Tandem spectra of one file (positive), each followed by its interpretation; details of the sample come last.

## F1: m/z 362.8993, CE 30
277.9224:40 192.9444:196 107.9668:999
Probably not a sample metabolite as such: salt cluster ion, N4O12Na5+. Confidence 0.97. Retention time: 17.7 min.

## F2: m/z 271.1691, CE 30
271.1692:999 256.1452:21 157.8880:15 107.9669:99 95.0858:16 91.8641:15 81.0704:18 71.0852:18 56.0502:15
By mass alone: 95.0858 C7H11+, 81.0704 C6H9+, 71.0852 C5H11+. No formula scored well. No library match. Retention time: 17.7 min.

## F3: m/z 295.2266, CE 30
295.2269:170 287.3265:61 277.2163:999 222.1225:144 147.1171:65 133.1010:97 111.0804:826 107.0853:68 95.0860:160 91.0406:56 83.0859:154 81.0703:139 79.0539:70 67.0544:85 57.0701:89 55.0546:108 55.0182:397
Ion C18H31O3+, likely [M+H]+ of C18H30O3; structure open. Confidence 0.73. Retention time: 17.7 min.
Annotated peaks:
- 295.2269: C18H31O3+ (precursor)
- 277.2163: C18H29O2+ loss of H2O
- 147.1171: C11H15+ loss of C7H16O3
- 133.1010: C10H13+ loss of C8H18O3
- 111.0804: C7H11O+ loss of C11H20O2
- 107.0853: C8H11+ loss of C10H20O3
- 95.0860: C7H11+
- 83.0859: C6H11+
- 81.0703: C6H9+
- 79.0539: C6H7+
- 67.0544: C5H7+
- 57.0701: C4H9+
- 55.0546: C4H7+
- 55.0182: C3H3O+

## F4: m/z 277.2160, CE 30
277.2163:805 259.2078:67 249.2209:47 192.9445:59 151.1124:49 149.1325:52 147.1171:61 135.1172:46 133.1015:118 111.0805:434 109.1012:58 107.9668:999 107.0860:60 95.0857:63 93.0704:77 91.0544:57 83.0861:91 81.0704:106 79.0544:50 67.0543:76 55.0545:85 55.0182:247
Composition C18H29O2+; not identified further. This scan alone may not settle the call. Retention time: 17.7 min.

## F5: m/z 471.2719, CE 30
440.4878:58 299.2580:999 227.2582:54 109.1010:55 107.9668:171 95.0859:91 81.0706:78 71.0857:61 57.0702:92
Probably LPG 15:0, C21H43O9P, as [M+H]+. Confidence 0.79. Retention time: 17.7 min.
Annotated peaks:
- 299.2580: C18H35O3+ loss of C3H9O6P
- 109.1010: C8H13+
- 95.0859: C7H11+
- 81.0706: C6H9+
- 71.0857: C5H11+
- 57.0702: C4H9+

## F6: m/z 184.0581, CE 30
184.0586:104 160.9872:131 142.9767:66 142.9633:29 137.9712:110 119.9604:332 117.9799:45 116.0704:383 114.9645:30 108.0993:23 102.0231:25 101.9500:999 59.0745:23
Likely inorganic or metal-containing ion. Confidence 0.80. The spectrum may be mixed. Retention time: 17.7 min.

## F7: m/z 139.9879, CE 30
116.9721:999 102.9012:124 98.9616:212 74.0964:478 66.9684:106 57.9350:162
Likely inorganic or metal-containing ion. This scan alone may not settle the call. Confidence 0.78. Retention time: 17.7 min.

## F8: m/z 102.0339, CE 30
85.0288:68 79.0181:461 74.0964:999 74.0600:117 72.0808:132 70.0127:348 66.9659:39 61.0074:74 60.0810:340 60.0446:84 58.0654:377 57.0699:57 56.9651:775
No formula scored well. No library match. The spectrum may be mixed. Retention time: 17.7 min.

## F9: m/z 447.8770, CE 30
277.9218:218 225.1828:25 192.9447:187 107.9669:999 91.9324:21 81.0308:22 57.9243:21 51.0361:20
Probably not a sample metabolite as such: salt cluster ion, N5O15Na6+. Confidence 0.84. Retention time: 17.7 min.

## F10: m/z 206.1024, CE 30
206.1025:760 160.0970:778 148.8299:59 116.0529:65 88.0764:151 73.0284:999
Ion C8H16NO5+, likely [M+H]+ of C8H15NO5; structure open. Class: Carboxylic acids and derivatives. Confidence 0.89. Retention time: 17.7 min.
Annotated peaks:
- 206.1025: C8H16NO5+ (precursor)
- 160.0970: C7H14NO3+ loss of CH2O2
- 88.0764: C4H10NO+ loss of C4H6O4
- 73.0284: C3H5O2+ loss of C5H11NO3
Chance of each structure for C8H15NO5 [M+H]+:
- O=COCCN(CCO)CCOC=O (in silico) (0.12)
- something else (0.88)

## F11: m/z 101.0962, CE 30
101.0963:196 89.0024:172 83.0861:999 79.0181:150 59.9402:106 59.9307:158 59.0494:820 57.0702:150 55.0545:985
Ion C6H13O+, likely [M+H]+ of C6H12O; structure open. Confidence 0.72. The spectrum may be mixed. Retention time: 17.7 min.
Annotated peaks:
- 101.0963: C6H13O+ (precursor)
- 83.0861: C6H11+ loss of H2O
- 59.0494: C3H7O+ loss of C3H6
- 57.0702: C4H9+ loss of C2H4O
- 55.0545: C4H7+ loss of C2H6O

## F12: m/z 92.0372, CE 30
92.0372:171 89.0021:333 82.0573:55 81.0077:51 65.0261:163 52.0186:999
Losses from the precursor: HCN to 65.0261. By mass alone: 52.0186 C3H2N+. No formula scored well. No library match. Retention time: 17.7 min.

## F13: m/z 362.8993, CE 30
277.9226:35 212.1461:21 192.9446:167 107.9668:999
Probably not a sample metabolite as such: salt cluster ion, N4O12Na5+. Confidence 0.97. Retention time: 17.7 min.

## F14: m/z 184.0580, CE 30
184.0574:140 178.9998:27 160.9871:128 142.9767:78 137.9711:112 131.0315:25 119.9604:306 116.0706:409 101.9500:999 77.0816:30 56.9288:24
Likely inorganic or metal-containing ion. Confidence 0.80. The spectrum may be mixed. Retention time: 17.8 min.

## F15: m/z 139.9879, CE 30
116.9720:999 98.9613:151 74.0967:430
Likely inorganic or metal-containing ion. Confidence 0.80. Retention time: 17.8 min.

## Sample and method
MS platform: Thermo Q Exactive Orbitrap
Run type: pooled QC
Sample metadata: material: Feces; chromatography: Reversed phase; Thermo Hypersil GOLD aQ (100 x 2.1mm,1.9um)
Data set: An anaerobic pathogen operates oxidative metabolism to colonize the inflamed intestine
